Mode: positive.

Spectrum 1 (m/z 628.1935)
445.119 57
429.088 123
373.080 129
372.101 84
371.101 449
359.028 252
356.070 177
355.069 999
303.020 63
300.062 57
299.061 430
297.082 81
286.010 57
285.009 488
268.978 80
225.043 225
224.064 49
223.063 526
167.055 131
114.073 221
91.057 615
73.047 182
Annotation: Likely siloxane background ion. Retention 9.0 min.

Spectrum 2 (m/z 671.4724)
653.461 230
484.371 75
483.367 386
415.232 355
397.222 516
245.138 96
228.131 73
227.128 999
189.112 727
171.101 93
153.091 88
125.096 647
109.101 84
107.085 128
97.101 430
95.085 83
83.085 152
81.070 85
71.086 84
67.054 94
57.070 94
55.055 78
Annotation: Tentative composition C37H67O10+. Retention 9.0 min.
Annotated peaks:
- 653.461: C37H65O9+
- 483.367: C28H51O6+
- 415.232: C21H35O8+
- 397.222: C21H33O7+
- 245.138: C12H21O5+
- 227.128: C12H19O4+
- 189.112: C9H17O4+
- 171.101: C9H15O3+
- 153.091: C9H13O2+
- 109.101: C8H13+
- 107.085: C8H11+
- 97.101: C7H13+
- 95.085: C7H11+
- 83.085: C6H11+
- 81.070: C6H9+
- 71.086: C5H11+
- 67.054: C5H7+
- 57.070: C4H9+
- 55.055: C4H7+

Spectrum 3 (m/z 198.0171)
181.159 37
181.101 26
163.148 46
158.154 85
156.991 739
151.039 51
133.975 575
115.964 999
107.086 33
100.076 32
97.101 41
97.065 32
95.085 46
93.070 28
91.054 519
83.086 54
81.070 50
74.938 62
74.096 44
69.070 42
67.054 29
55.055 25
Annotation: Not annotated. Retention 8.9 min.

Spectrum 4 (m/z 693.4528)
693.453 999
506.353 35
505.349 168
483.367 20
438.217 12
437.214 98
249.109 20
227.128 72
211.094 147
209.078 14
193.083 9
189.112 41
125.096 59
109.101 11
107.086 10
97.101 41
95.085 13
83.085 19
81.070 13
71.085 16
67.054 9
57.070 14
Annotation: Tentative composition C37H66NaO10+. Retention 9.0 min.
Annotated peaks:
- 693.453: precursor
- 505.349: C28H50NaO6+
- 483.367: C28H51O6+
- 437.214: C21H34NaO8+
- 249.109: C12H18NaO4+
- 227.128: C12H19O4+
- 211.094: C9H16NaO4+
- 209.078: C9H14NaO4+
- 193.083: C9H14NaO3+
- 189.112: C9H17O4+
- 109.101: C8H13+
- 107.086: C8H11+
- 97.101: C7H13+
- 95.085: C7H11+
- 83.085: C6H11+
- 81.070: C6H9+
- 71.085: C5H11+
- 67.054: C5H7+
- 57.070: C4H9+

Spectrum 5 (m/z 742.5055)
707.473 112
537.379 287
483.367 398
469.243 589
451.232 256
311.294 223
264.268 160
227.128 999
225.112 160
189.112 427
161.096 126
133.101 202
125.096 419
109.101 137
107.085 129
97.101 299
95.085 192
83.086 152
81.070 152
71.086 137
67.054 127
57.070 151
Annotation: By mass alone: 133.101 C10H13+, 109.101 C8H13+, 107.085 C8H11+, 97.101 C7H13+, 95.085 C7H11+, 83.086 C6H11+, 81.070 C6H9+, 71.086 C5H11+, 67.054 C5H7+, 57.070 C4H9+. Retention 9.1 min.

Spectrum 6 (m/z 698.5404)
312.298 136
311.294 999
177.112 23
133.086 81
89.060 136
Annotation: Likely CCCCCCCCCCCCCCCCCC(=O)OCCOCCOCCOCCOCCOCCOCCOCCOCCO or a close isomer (C36H72O11, [M+NH4]+). Retention 8.9 min.
Annotated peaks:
- 311.294: C20H39O2+
- 133.086: C6H13O3+
- 89.060: C4H9O2+
Structure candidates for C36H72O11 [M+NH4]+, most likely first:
- 0.74 CCCCCCCCCCCCCCCCCC(=O)OCCOCCOCCOCCOCCOCCOCCOCCOCCO
- 0.26 not listed

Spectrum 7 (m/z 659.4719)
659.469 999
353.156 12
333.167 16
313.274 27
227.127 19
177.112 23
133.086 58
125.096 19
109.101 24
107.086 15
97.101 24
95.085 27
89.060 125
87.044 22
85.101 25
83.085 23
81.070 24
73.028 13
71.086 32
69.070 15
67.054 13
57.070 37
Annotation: Tentative composition C34H68NaO10+. This ion alone may not settle the call. Retention 9.0 min.
Annotated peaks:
- 659.469: precursor
- 313.274: C19H37O3+
- 227.127: C12H19O4+
- 109.101: C8H13+
- 107.086: C8H11+
- 97.101: C7H13+
- 95.085: C7H11+
- 87.044: C4H7O2+
- 85.101: C6H13+
- 83.085: C6H11+
- 81.070: C6H9+
- 73.028: C3H5O2+
- 71.086: C5H11+
- 69.070: C5H9+
- 67.054: C5H7+
- 57.070: C4H9+

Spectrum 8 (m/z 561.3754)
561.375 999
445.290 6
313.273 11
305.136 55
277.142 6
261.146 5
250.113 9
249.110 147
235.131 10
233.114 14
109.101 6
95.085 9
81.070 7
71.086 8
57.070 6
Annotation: Tentative composition C31H54NaO7+. Retention 8.9 min.
Annotated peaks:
- 561.375: precursor
- 313.273: C19H37O3+
- 305.136: C15H22NaO5+
- 249.110: C12H18NaO4+
- 235.131: C12H20NaO3+
- 95.085: C7H11+
- 81.070: C6H9+
- 71.086: C5H11+
- 57.070: C4H9+

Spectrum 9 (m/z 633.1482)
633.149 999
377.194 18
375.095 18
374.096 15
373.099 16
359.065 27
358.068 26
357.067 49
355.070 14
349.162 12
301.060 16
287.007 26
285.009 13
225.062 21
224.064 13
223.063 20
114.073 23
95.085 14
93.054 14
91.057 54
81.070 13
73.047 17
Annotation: By mass alone: 95.085 C7H11+, 93.054 C3H9O3+, 81.070 C6H9+. Retention 9.0 min.

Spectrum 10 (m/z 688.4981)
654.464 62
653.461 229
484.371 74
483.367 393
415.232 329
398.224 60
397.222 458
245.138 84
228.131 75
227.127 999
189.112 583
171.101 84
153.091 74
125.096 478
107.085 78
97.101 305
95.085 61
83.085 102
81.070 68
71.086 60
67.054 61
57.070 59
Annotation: Tentative composition C37H70NO10+. Retention 9.0 min.
Annotated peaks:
- 653.461: C37H65O9+
- 483.367: C28H51O6+
- 415.232: C21H35O8+
- 245.138: C12H21O5+
- 227.127: C12H19O4+
- 189.112: C9H17O4+
- 171.101: C9H15O3+
- 153.091: C9H13O2+
- 107.085: C8H11+
- 97.101: C7H13+
- 95.085: C7H11+
- 83.085: C6H11+
- 81.070: C6H9+
- 71.086: C5H11+
- 67.054: C5H7+
- 57.070: C4H9+

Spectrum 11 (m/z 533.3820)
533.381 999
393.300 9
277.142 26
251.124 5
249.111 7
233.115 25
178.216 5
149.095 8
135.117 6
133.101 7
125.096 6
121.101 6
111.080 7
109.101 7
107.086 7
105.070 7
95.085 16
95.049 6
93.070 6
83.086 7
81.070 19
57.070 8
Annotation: Likely formula C30H54O6 ([M+Na]+, ion C30H54NaO6+). A better scan would help confirm this. Retention 9.0 min.
Annotated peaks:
- 533.381: precursor
- 393.300: C24H41O4+
- 277.142: C14H22NaO4+
- 251.124: C12H20NaO4+
- 249.111: C14H17O4+
- 233.115: C12H18NaO3+
- 149.095: C10H13O+
- 135.117: C10H15+
- 133.101: C10H13+
- 111.080: C7H11O+
- 109.101: C8H13+
- 107.086: C8H11+
- 105.070: C8H9+
- 95.085: C7H11+
- 95.049: C6H7O+
- 93.070: C7H9+
- 83.086: C6H11+
- 81.070: C6H9+
- 57.070: C4H9+

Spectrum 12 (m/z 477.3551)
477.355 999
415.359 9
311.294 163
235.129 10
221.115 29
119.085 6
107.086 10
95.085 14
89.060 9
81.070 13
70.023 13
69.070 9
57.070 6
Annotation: Likely formula C27H50O5 ([M+Na]+, ion C27H50NaO5+). Retention 9.1 min.
Annotated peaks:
- 477.355: precursor
- 311.294: C20H39O2+
- 221.115: C11H18NaO3+
- 107.086: C8H11+
- 95.085: C7H11+
- 81.070: C6H9+
- 69.070: C5H9+

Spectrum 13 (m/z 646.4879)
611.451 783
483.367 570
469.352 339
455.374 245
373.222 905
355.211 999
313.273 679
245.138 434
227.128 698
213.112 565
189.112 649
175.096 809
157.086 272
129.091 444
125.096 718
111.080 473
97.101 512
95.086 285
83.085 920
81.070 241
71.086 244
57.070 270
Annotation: Tentative composition C35H68NO9+. Retention 9.0 min.
Annotated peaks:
- 611.451: C35H63O8+
- 483.367: C28H51O6+
- 469.352: C27H49O6+
- 455.374: C27H51O5+
- 373.222: C19H33O7+
- 355.211: C19H31O6+
- 313.273: C19H37O3+
- 245.138: C12H21O5+
- 227.128: C12H19O4+
- 213.112: C11H17O4+
- 189.112: C9H17O4+
- 175.096: C8H15O4+
- 157.086: C8H13O3+
- 129.091: C7H13O2+
- 111.080: C7H11O+
- 97.101: C7H13+
- 95.086: C7H11+
- 83.085: C6H11+
- 81.070: C6H9+
- 71.086: C5H11+
- 57.070: C4H9+

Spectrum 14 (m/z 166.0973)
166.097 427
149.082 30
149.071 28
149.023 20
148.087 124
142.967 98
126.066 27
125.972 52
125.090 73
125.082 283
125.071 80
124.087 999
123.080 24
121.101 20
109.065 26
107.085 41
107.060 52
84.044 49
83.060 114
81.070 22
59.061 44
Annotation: Likely formula C8H11N3O ([M+H]+, ion C8H12N3O+). Retention 9.1 min.
Annotated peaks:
- 166.097: precursor
- 148.087: C8H10N3+
- 125.071: C6H9N2O+
- 124.087: C6H10N3+
- 107.060: C6H7N2+
- 84.044: C4H6NO+
- 83.060: C4H7N2+
- 59.061: C2H7N2+
Structure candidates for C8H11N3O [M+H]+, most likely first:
- 0.09 N-(2,5-dimethylpyrimidin-4-yl)acetamide, CC(=O)Nc1nc(C)ncc1C (in silico)
- 0.04 CC(=O)Nc1cnc(C)nc1C (in silico)
- 0.04 CC(=O)Nc1nc(C)cnc1C (in silico)
- 0.83 not listed

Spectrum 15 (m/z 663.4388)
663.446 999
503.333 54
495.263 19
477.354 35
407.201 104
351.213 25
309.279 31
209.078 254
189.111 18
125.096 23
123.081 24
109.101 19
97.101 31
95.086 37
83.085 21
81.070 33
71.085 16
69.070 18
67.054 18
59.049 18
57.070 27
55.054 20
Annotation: By mass alone: 109.101 C8H13+, 97.101 C7H13+, 95.086 C7H11+, 83.085 C6H11+, 81.070 C6H9+, 71.085 C5H11+, 69.070 C5H9+, 67.054 C5H7+, 59.049 C3H7O+, 57.070 C4H9+, 55.054 C4H7+. Retention 9.1 min.

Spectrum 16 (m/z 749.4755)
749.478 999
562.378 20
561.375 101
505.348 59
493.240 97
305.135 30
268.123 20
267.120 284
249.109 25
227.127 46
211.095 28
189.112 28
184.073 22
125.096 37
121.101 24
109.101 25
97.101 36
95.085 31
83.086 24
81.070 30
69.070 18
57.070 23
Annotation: By mass alone: 109.101 C8H13+, 97.101 C7H13+, 95.085 C7H11+, 83.086 C6H11+, 81.070 C6H9+, 69.070 C5H9+, 57.070 C4H9+. Retention 9.0 min.

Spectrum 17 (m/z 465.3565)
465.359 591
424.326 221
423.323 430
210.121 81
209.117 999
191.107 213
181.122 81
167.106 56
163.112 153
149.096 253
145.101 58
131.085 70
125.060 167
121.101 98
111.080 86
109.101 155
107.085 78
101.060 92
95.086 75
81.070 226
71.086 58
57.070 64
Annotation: By mass alone: 163.112 C11H15O+, 149.096 C10H13O+, 145.101 C11H13+, 131.085 C10H11+, 125.060 C7H9O2+, 111.080 C7H11O+, 109.101 C8H13+, 107.085 C8H11+, 101.060 C5H9O2+, 95.086 C7H11+, 81.070 C6H9+, 71.086 C5H11+, 57.070 C4H9+. Retention 9.0 min.

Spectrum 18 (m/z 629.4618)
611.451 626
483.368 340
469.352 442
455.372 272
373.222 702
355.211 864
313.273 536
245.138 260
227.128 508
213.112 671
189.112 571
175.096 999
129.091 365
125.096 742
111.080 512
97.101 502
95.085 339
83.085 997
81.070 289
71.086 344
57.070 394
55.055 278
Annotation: Tentative composition C35H65O9+. Retention 9.0 min.
Annotated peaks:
- 611.451: C35H63O8+
- 483.368: C28H51O6+
- 469.352: C27H49O6+
- 455.372: C27H51O5+
- 373.222: C19H33O7+
- 355.211: C19H31O6+
- 313.273: C19H37O3+
- 245.138: C12H21O5+
- 227.128: C12H19O4+
- 213.112: C11H17O4+
- 189.112: C9H17O4+
- 175.096: C8H15O4+
- 129.091: C7H13O2+
- 111.080: C7H11O+
- 97.101: C7H13+
- 95.085: C7H11+
- 83.085: C6H11+
- 81.070: C6H9+
- 71.086: C5H11+
- 57.070: C4H9+
- 55.055: C4H7+

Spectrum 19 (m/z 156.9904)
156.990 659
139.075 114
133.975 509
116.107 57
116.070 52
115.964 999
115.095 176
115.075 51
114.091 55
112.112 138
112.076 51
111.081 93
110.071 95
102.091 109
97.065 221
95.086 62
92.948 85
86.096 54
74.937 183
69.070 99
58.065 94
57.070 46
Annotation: Unknown. Retention 9.0 min.

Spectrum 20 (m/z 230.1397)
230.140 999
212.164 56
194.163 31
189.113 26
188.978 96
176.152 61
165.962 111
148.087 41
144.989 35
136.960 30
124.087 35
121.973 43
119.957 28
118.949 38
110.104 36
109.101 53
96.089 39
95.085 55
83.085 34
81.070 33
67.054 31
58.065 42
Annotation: Composition C12H16N5+; not identified further. A better scan would help confirm this. Retention 9.1 min.

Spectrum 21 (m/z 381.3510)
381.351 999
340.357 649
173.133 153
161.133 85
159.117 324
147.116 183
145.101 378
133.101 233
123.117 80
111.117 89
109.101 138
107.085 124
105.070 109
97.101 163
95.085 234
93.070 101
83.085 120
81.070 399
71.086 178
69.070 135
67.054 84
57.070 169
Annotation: Likely formula C28H48O2 ([M+H-2H2O]+, ion C28H45+). Retention 9.0 min.
Annotated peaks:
- 381.351: precursor
- 173.133: C13H17+
- 161.133: C12H17+
- 159.117: C12H15+
- 147.116: C11H15+
- 145.101: C11H13+
- 133.101: C10H13+
- 123.117: C9H15+
- 111.117: C8H15+
- 109.101: C8H13+
- 107.085: C8H11+
- 105.070: C8H9+
- 97.101: C7H13+
- 95.085: C7H11+
- 93.070: C7H9+
- 83.085: C6H11+
- 81.070: C6H9+
- 71.086: C5H11+
- 69.070: C5H9+
- 67.054: C5H7+
- 57.070: C4H9+
Structure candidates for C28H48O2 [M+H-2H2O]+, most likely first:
- 0.10 CC(C)C(C)CCC(C)C1CCC2C3C(O)C=C4CC(O)CCC4(C)C3CCC12C
- 0.90 not listed

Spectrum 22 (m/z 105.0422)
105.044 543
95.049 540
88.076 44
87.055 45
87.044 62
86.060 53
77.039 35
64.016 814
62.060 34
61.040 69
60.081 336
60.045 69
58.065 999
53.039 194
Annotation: By mass alone: 60.045 C2H6NO+, 53.039 C4H5+. Retention 9.1 min.

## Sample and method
MS platform: Q Exactive
Run type: blank
Method: C18 positive ESI Q Exactive Plus
Data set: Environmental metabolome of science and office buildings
